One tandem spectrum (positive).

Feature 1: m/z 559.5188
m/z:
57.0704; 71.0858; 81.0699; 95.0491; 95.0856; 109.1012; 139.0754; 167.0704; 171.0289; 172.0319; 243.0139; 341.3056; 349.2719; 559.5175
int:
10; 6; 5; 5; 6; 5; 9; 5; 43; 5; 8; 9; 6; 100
Best ion formula, uncertain: C34H68N2NaO2+. Another ion of the same compound would help confirm this. RT = 326 s

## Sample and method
Species: Homo sapiens
Acquired on: Q Exactive
Sample metadata: time: day 7; extract: ethanol-water (9:1); method: C18 reverse phase, positive ESI, Q Exactive; material: feces
Tags: SEED, untargeted metabolomics, fecal
